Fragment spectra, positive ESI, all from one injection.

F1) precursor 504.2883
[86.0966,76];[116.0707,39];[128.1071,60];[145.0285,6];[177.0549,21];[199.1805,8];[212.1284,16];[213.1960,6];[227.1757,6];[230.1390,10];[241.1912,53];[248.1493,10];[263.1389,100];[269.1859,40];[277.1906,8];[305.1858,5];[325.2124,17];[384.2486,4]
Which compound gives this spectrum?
Ion C23H42N3O9+, likely [M+H]+ of C23H41N3O9; structure open. Elutes at 168 s.
Peak assignments: 384.2486 C19H34N3O5+ | 325.2124 C17H29N2O4+ | 277.1906 C16H25N2O2+ | 269.1859 C14H25N2O3+ | 263.1389 C14H19N2O3+ | 248.1493 C11H22NO5+ | 241.1912 C13H25N2O2+ | 230.1390 C11H20NO4+ | 227.1757 C12H23N2O2+ | 213.1960 C12H25N2O+ | 212.1284 C11H18NO3+ | 199.1805 C11H23N2O+ | 177.0549 C10H9O3+ | 145.0285 C9H5O2+ | 128.1071 C7H14NO+ | 116.0707 C5H10NO2+ | 86.0966 C5H12N+

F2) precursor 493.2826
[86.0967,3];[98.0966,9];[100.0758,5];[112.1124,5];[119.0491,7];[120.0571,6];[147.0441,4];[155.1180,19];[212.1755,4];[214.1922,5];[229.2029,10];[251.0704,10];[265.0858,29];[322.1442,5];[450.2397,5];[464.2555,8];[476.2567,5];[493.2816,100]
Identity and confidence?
[M+H]+ of C28H36N4O4; a weak lead is O=C1C2c3cc(ccc3OC2c2ccc(O)cc2)C2CC(O)=NCCCN1CCCCNCCCN2 or something close to it. Likely class: 2-arylbenzofuran flavonoids. Elutes at 165 s.
Ranked candidates for C28H36N4O4 [M+H]+: O=C1C2c3cc(ccc3OC2c2ccc(O)cc2)C2CC(O)=NCCCN1CCCCNCCCN2: 0.35 | O=C1CC2NCCCNCCCCN(CCCN1)C(=O)C=Cc1ccc(O)c(c1)Oc1ccc2cc1: 0.12 | O=C1CC2NCCCNCCCCN(CCCN1)C(=O)C1c3c(cccc32)OC1c1ccc(O)cc1: 0.11 | O=C1CC2NCCCCNCCCN(CCCN1)C(=O)C1c3cc2ccc3OC1c1ccc(O)cc1: 0.06 | other: 0.36
Peak assignments: 493.2816 C28H37N4O4+ precursor | 476.2567 C28H34N3O4+ | 464.2555 C27H34N3O4+ | 450.2397 C26H32N3O4+ | 322.1442 C20H20NO3+ | 265.0858 C17H13O3+ | 251.0704 C16H11O3+ | 229.2029 C11H25N4O+ | 214.1922 C11H24N3O+ | 212.1755 C11H22N3O+ | 155.1180 C8H15N2O+ | 147.0441 C9H7O2+ | 120.0571 C8H8O+• | 119.0491 C8H7O+ | 112.1124 C7H14N+ | 100.0758 C5H10NO+ | 98.0966 C6H12N+ | 86.0967 C5H12N+

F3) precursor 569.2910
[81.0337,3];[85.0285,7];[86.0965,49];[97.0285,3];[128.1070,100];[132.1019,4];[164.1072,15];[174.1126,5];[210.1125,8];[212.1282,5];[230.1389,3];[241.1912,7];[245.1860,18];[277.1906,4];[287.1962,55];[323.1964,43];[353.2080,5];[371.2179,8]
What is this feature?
Neutral losses: C12H20O10 to 245.1860. By mass alone: 86.0965 C5H12N+, 85.0285 C4H5O2+. Possible markers: 86.0965 (leucine or isoleucine immonium). No confident formula. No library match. Elutes at 152 s.

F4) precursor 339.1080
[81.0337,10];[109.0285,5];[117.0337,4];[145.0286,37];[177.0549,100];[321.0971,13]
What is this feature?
[M+H-H2O]+ of C16H20O9; a weak lead is HY-N2723, COc1cc(C=CC(=O)OCC2OC(O)C(O)C(O)C2O)ccc1O or something close to it. Likely class: Cinnamic acids and derivatives. Elutes at 164 s.
Ranked candidates for C16H20O9 [M+H-H2O]+: HY-N2723, COc1cc(C=CC(=O)OCC2OC(O)C(O)C(O)C2O)ccc1O: 0.19 | Feruloyl Hexoside, COc1cc(C=CC(=O)OC2OC(CO)C(O)C(O)C2O)ccc1O: 0.14 | other: 0.67
Peak assignments: 321.0971 C16H17O7+ | 177.0549 C10H9O3+ | 145.0286 C9H5O2+ | 109.0285 C6H5O2+ | 81.0337 C5H5O+

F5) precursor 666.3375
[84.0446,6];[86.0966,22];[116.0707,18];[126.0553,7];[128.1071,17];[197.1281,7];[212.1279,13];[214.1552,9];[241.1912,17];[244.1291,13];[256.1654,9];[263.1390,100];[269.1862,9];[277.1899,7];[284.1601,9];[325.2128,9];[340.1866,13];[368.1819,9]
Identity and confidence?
Ion C31H48N5O11+, likely [M+H]+ of C31H47N5O11; structure open. Elutes at 166 s.
Peak assignments: 368.1819 C17H26N3O6+ | 340.1866 C16H26N3O5+ | 325.2128 C17H29N2O4+ | 284.1601 C13H22N3O4+ | 269.1862 C14H25N2O3+ | 263.1390 C14H19N2O3+ | 256.1654 C12H22N3O3+ | 244.1291 C10H18N3O4+ | 241.1912 C13H25N2O2+ | 214.1552 C10H20N3O2+ | 212.1279 C11H18NO3+ | 197.1281 C10H17N2O2+ | 128.1071 C7H14NO+ | 126.0553 C6H8NO2+ | 116.0707 C5H10NO2+ | 86.0966 C5H12N+ | 84.0446 C4H6NO+

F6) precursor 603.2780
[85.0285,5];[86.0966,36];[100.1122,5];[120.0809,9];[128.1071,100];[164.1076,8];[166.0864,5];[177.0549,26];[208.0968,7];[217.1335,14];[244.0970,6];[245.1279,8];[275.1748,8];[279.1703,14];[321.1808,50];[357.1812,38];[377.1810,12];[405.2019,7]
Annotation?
Neutral losses: C12H20O10 to 279.1703. By mass alone: 164.1076 C10H14NO+, 120.0809 C8H10N+, 86.0966 C5H12N+, 85.0285 C4H5O2+. Possible markers: 86.0966 (leucine or isoleucine immonium). No confident formula. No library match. Elutes at 162 s.

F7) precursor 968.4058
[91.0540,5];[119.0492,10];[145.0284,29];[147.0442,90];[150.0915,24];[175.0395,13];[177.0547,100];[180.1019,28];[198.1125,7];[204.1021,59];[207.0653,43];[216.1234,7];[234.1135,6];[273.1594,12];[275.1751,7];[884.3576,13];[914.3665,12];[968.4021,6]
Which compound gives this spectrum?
[2M+NH4]+ of C24H29NO9; a weak lead is COc1cc(C=CC(=O)NCCc2ccc(O)cc2)ccc1OC1OC(CO)C(O)C(O)C1O or something close to it. This ion alone may not settle the call. Elutes at 161 s.
Peak assignments: 968.4021 C48H62N3O18+ precursor | 914.3665 C48H56N3O15+ | 884.3576 C47H54N3O14+ | 275.1751 C16H23N2O2+ | 273.1594 C16H21N2O2+ | 234.1135 C13H16NO3+ | 216.1234 C10H18NO4+ | 207.0653 C11H11O4+ | 204.1021 C12H14NO2+ | 198.1125 C10H16NO3+ | 180.1019 C10H14NO2+ | 177.0547 C10H9O3+ | 175.0395 C10H7O3+ | 150.0915 C9H12NO+ | 147.0442 C9H7O2+ | 145.0284 C9H5O2+ | 119.0492 C8H7O+ | 91.0540 C7H7+

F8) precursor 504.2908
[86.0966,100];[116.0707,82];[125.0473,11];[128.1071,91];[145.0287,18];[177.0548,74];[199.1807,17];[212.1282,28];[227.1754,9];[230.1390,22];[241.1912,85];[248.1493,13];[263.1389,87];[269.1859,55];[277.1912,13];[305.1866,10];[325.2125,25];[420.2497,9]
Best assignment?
Ion C23H42N3O9+, likely [M+H]+ of C23H41N3O9; structure open. Elutes at 167 s.
Peak assignments: 420.2497 C22H34N3O5+ | 325.2125 C17H29N2O4+ | 277.1912 C16H25N2O2+ | 269.1859 C14H25N2O3+ | 263.1389 C14H19N2O3+ | 248.1493 C11H22NO5+ | 241.1912 C13H25N2O2+ | 230.1390 C11H20NO4+ | 227.1754 C12H23N2O2+ | 212.1282 C11H18NO3+ | 199.1807 C11H23N2O+ | 177.0548 C10H9O3+ | 145.0287 C9H5O2+ | 128.1071 C7H14NO+ | 125.0473 C6H7NO2+• | 116.0707 C5H10NO2+ | 86.0966 C5H12N+

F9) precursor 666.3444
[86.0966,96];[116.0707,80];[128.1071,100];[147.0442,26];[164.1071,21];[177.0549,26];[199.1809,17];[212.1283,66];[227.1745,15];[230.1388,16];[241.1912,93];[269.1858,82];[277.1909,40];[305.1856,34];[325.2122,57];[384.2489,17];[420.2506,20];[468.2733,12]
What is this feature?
By mass alone: 116.0707 C5H10NO2+, 86.0966 C5H12N+. Possible markers: 86.0966 (leucine or isoleucine immonium). No confident formula. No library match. Elutes at 169 s.

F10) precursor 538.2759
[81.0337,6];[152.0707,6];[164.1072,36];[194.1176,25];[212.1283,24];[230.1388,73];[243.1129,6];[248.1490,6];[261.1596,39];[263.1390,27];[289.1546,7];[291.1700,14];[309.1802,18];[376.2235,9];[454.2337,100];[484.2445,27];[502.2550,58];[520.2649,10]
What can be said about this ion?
Ion C26H40N3O9+, likely [M+H]+ of C26H39N3O9; structure open. Likely class: Carboxylic acids and derivatives. Elutes at 153 s.
Ranked candidates for C26H39N3O9 [M+H]+: CC(C)CC(NCC(=O)C(O)C(O)C(O)CO)C(=O)N1CCCC1C(=O)NC(Cc1ccccc1)C(=O)O (in silico): 0.11 | CCC(C)C(NCC(=O)C(O)C(O)C(O)CO)C(=O)N1CCCC1C(=O)NC(Cc1ccccc1)C(=O)O (in silico): 0.05 | other: 0.84
Peak assignments: 520.2649 C26H38N3O8+ | 502.2550 C26H36N3O7+ | 484.2445 C26H34N3O6+ | 454.2337 C25H32N3O5+ | 376.2235 C20H30N3O4+ | 309.1802 C16H25N2O4+ | 291.1700 C16H23N2O3+ | 289.1546 C16H21N2O3+ | 263.1390 C14H19N2O3+ | 261.1596 C15H21N2O2+ | 248.1490 C11H22NO5+ | 243.1129 C14H15N2O2+ | 230.1388 C11H20NO4+ | 212.1283 C11H18NO3+ | 194.1176 C11H16NO2+ | 164.1072 C10H14NO+ | 152.0707 C8H10NO2+ | 81.0337 C5H5O+

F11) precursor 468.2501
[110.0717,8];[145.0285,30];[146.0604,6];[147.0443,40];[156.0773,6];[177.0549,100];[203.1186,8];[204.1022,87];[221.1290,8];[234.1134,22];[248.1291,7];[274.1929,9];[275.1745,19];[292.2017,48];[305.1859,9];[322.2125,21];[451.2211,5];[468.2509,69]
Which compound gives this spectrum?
[M+H]+ of C26H33N3O5; a weak lead is COc1cc(C=CC(=O)NCCCCN(CCCN)C(=O)C=Cc2ccc(O)cc2)ccc1O or something close to it. Likely class: Cinnamic acids and derivatives. Elutes at 165 s.
Ranked candidates for C26H33N3O5 [M+H]+: COc1cc(C=CC(=O)NCCCCN(CCCN)C(=O)C=Cc2ccc(O)cc2)ccc1O: 0.12 | COc1cc(C=CC(=O)NCCCCNCCCNC(=O)C=Cc2ccc(O)cc2)ccc1O: 0.11 | COc1cc(C=CC(=O)N(CCCCN)CCCNC(=O)C=Cc2ccc(O)cc2)ccc1O: 0.10 | COc1cc(C=CC(=O)NCCCNCCCCNC(=O)C=Cc2ccc(O)cc2)ccc1O: 0.05 | other: 0.62
Peak assignments: 468.2509 C26H34N3O5+ precursor | 451.2211 C26H31N2O5+ | 322.2125 C17H28N3O3+ | 305.1859 C17H25N2O3+ | 292.2017 C16H26N3O2+ | 275.1745 C16H23N2O2+ | 248.1291 C14H18NO3+ | 234.1134 C13H16NO3+ | 221.1290 C12H17N2O2+ | 204.1022 C12H14NO2+ | 203.1186 C12H15N2O+ | 177.0549 C10H9O3+ | 156.0773 C6H10N3O2+ | 147.0443 C9H7O2+ | 146.0604 C9H8NO+ | 145.0285 C9H5O2+ | 110.0717 C5H8N3+

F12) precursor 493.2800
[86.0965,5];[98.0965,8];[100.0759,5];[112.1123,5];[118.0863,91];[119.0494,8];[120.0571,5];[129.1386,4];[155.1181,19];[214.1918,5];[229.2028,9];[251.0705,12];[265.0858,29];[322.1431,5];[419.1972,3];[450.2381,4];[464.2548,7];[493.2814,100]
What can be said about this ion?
[M+H]+ of C28H36N4O4; a weak lead is O=C1C2c3cc(ccc3OC2c2ccc(O)cc2)C2CC(O)=NCCCN1CCCCNCCCN2 or something close to it. Elutes at 155 s.
Ranked candidates for C28H36N4O4 [M+H]+: O=C1C2c3cc(ccc3OC2c2ccc(O)cc2)C2CC(O)=NCCCN1CCCCNCCCN2: 0.35 | O=C1CC2NCCCNCCCCN(CCCN1)C(=O)C=Cc1ccc(O)c(c1)Oc1ccc2cc1: 0.12 | O=C1CC2NCCCNCCCCN(CCCN1)C(=O)C1c3c(cccc32)OC1c1ccc(O)cc1: 0.11 | O=C1CC2NCCCCNCCCN(CCCN1)C(=O)C1c3cc2ccc3OC1c1ccc(O)cc1: 0.06 | other: 0.36
Peak assignments: 493.2814 C28H37N4O4+ precursor | 464.2548 C27H34N3O4+ | 450.2381 C26H32N3O4+ | 322.1431 C20H20NO3+ | 265.0858 C17H13O3+ | 251.0705 C16H11O3+ | 229.2028 C11H25N4O+ | 214.1918 C11H24N3O+ | 155.1181 C8H15N2O+ | 129.1386 C7H17N2+ | 119.0494 C8H7O+ | 118.0863 C5H12NO2+ | 112.1123 C7H14N+ | 100.0759 C5H10NO+ | 98.0965 C6H12N+ | 86.0965 C5H12N+

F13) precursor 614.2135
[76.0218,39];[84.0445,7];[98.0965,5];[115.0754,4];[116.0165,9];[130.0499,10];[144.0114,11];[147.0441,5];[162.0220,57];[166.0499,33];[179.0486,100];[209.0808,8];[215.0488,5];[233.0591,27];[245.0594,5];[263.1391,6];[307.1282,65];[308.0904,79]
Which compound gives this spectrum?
Tentative composition C25H36N5O11S+. Likely class: Carboxylic acids and derivatives. Elutes at 155 s.
Peak assignments: 263.1391 C14H19N2O3+ | 166.0499 C8H8NO3+ | 162.0220 C5H8NO3S+ | 147.0441 C9H7O2+ | 144.0114 C5H6NO2S+ | 130.0499 C5H8NO3+ | 116.0165 C4H6NOS+ | 115.0754 C6H11O2+ | 98.0965 C6H12N+ | 84.0445 C4H6NO+ | 76.0218 C2H6NS+

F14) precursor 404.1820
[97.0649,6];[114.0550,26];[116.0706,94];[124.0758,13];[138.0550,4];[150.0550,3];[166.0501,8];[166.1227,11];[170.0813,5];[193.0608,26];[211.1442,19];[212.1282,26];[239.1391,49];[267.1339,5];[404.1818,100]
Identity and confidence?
By mass alone: 116.0706 C5H10NO2+, 114.0550 C5H8NO2+. Ranked ion formulas (unconfirmed): C20H26N3O6+ (score 0.40, explains 100%). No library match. Elutes at 160 s.

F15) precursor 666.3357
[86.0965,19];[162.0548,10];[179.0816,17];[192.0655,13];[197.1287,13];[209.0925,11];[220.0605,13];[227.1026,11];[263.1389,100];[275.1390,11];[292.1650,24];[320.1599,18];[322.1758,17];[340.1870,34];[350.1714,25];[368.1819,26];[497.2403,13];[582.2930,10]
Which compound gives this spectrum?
Tentative composition C31H48N5O11+. A better scan would help confirm this. Elutes at 155 s.
Peak assignments: 497.2403 C25H37O10+ | 368.1819 C17H26N3O6+ | 350.1714 C17H24N3O5+ | 340.1870 C16H26N3O5+ | 322.1758 C16H24N3O4+ | 320.1599 C16H22N3O4+ | 292.1650 C15H22N3O3+ | 275.1390 C15H19N2O3+ | 263.1389 C14H19N2O3+ | 227.1026 C10H15N2O4+ | 209.0925 C10H13N2O3+ | 197.1287 C10H17N2O2+ | 192.0655 C10H10NO3+ | 179.0816 C9H11N2O2+ | 162.0548 C9H8NO2+ | 86.0965 C5H12N+

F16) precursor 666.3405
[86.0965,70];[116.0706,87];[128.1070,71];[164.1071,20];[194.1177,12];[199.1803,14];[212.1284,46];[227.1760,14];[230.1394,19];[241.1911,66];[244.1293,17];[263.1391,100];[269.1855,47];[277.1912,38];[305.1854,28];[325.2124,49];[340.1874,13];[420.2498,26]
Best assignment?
By mass alone: 116.0706 C5H10NO2+, 86.0965 C5H12N+. Possible markers: 86.0965 (leucine or isoleucine immonium). No confident formula. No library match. Elutes at 167 s.

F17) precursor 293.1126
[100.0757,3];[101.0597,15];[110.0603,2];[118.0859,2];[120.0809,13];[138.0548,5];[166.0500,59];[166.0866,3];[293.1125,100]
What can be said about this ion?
Ranked ion formulas (unconfirmed): C14H17N2O5+ (score 0.58, explains 94%). If right, neutral C14H16N2O5, [M+H]+. Assuming C14H17N2O5+: peaks explained: 166.0866 C9H12NO2+, 166.0500 C8H8NO3+, 138.0548 C7H8NO2+, 120.0809 C8H10N+, 118.0859 C5H12NO2+, 101.0597 C5H9O2+, 100.0757 C5H10NO+. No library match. Elutes at 160 s.

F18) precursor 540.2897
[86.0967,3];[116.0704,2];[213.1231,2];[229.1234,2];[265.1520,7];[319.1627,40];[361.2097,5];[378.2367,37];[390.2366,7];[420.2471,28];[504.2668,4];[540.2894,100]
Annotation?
Tentative composition C24H43N3NaO9+. Elutes at 163 s.
Peak assignments: 540.2894 C24H43N3NaO9+ precursor | 378.2367 C18H33N3NaO4+ | 361.2097 C18H30N2NaO4+ | 319.1627 C15H24N2NaO4+ | 265.1520 C12H22N2NaO3+ | 213.1231 C10H17N2O3+ | 86.0967 C5H12N+

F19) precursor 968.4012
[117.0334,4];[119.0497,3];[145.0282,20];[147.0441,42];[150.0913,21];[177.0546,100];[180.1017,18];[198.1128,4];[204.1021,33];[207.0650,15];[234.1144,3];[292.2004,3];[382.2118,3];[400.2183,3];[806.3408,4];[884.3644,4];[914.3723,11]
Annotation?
Ion C48H62N3O18+, likely [2M+NH4]+ of C24H29NO9; structure open. This ion alone may not settle the call. Elutes at 163 s.
Peak assignments: 914.3723 C48H56N3O15+ | 207.0650 C11H11O4+ | 204.1021 C12H14NO2+ | 198.1128 C10H16NO3+ | 180.1017 C10H14NO2+ | 177.0546 C10H9O3+ | 150.0913 C9H12NO+ | 147.0441 C9H7O2+ | 145.0282 C9H5O2+ | 117.0334 C8H5O+

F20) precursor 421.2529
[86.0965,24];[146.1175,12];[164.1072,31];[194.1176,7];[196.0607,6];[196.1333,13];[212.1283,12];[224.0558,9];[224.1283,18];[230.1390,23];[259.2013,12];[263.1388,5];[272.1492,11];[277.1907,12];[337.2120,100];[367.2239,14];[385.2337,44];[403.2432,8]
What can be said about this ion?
Tentative composition C19H37N2O8+. Elutes at 156 s.
Ranked candidates for C19H36N2O8 [M+H]+: COC(=O)C(CC(C)C)NC(=O)C(CC(C)C)NCC(=O)C(O)C(O)C(O)CO (in silico): 0.15 | other: 0.85
Peak assignments: 403.2432 C19H35N2O7+ | 385.2337 C19H33N2O6+ | 367.2239 C19H31N2O5+ | 337.2120 C18H29N2O4+ | 277.1907 C16H25N2O2+ | 272.1492 C13H22NO5+ | 259.2013 C13H27N2O3+ | 230.1390 C11H20NO4+ | 224.1283 C12H18NO3+ | 224.0558 C10H10NO5+ | 212.1283 C11H18NO3+ | 196.1333 C11H18NO2+ | 196.0607 C9H10NO4+ | 194.1176 C11H16NO2+ | 164.1072 C10H14NO+ | 146.1175 C7H16NO2+ | 86.0965 C5H12N+

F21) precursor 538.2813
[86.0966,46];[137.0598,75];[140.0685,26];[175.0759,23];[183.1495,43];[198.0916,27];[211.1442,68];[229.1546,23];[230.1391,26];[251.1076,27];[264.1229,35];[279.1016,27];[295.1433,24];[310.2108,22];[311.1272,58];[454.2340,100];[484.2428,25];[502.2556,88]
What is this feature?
By mass alone: 86.0966 C5H12N+. Possible markers: 86.0966 (leucine or isoleucine immonium). No confident formula. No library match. Elutes at 159 s.

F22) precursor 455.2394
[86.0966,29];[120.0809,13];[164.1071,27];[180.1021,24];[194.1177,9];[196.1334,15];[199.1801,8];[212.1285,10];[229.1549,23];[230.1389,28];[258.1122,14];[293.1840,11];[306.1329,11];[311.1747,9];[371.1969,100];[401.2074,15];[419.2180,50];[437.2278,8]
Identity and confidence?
Ion C22H35N2O8+, likely [M+H]+ of C22H34N2O8; structure open. Likely class: Carboxylic acids and derivatives. Elutes at 159 s.
Ranked candidates for C22H34N2O8 [M+H]+: COC(=O)C(Cc1ccccc1)NC(=O)C(CC(C)C)NCC(=O)C(O)C(O)C(O)CO (in silico): 0.11 | other: 0.89
Peak assignments: 437.2278 C22H33N2O7+ | 419.2180 C22H31N2O6+ | 401.2074 C22H29N2O5+ | 371.1969 C21H27N2O4+ | 311.1747 C19H23N2O2+ | 306.1329 C16H20NO5+ | 230.1389 C11H20NO4+ | 229.1549 C11H21N2O3+ | 212.1285 C11H18NO3+ | 199.1801 C11H23N2O+ | 196.1334 C11H18NO2+ | 194.1177 C11H16NO2+ | 180.1021 C10H14NO2+ | 164.1071 C10H14NO+ | 120.0809 C8H10N+ | 86.0966 C5H12N+

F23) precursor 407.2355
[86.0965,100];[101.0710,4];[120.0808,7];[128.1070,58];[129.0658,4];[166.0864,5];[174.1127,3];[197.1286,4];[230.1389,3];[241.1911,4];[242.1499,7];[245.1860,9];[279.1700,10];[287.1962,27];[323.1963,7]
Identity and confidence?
By mass alone: 120.0808 C8H10N+, 86.0965 C5H12N+. Possible markers: 86.0965 (leucine or isoleucine immonium). No confident formula. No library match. Elutes at 153 s.

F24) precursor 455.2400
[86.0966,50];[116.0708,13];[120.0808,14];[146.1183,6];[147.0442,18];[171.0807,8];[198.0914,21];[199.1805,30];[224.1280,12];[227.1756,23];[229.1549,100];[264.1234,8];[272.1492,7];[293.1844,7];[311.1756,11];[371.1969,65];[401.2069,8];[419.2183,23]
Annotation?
Ion C22H35N2O8+, likely [M+H]+ of C22H34N2O8; structure open. A better scan would help confirm this. Elutes at 168 s.
Peak assignments: 419.2183 C22H31N2O6+ | 401.2069 C22H29N2O5+ | 371.1969 C21H27N2O4+ | 311.1756 C19H23N2O2+ | 293.1844 C16H25N2O3+ | 272.1492 C13H22NO5+ | 264.1234 C14H18NO4+ | 229.1549 C11H21N2O3+ | 227.1756 C12H23N2O2+ | 224.1280 C12H18NO3+ | 199.1805 C11H23N2O+ | 198.0914 C13H12NO+ | 171.0807 C12H11O+ | 147.0442 C9H7O2+ | 146.1183 C7H16NO2+ | 120.0808 C8H10N+ | 116.0708 C5H10NO2+ | 86.0966 C5H12N+

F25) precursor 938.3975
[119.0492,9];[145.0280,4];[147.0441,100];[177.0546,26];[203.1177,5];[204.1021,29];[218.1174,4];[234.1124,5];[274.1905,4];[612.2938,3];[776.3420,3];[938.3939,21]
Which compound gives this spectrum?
Tentative composition C47H60N3O17+. Elutes at 154 s.
Peak assignments: 938.3939 C47H60N3O17+ precursor | 234.1124 C13H16NO3+ | 218.1174 C13H16NO2+ | 204.1021 C12H14NO2+ | 203.1177 C12H15N2O+ | 177.0546 C10H9O3+ | 147.0441 C9H7O2+ | 145.0280 C9H5O2+ | 119.0492 C8H7O+

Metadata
Organism: Zea mays, Bacillus subtilis
Instrument: Q-Exactive
Preparation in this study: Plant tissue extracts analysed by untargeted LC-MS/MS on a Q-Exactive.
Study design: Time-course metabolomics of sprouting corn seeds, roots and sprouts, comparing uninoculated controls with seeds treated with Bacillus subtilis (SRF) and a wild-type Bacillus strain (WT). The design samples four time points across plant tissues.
Material: seed
Time: time point T3
Study: Corn Time Laps II
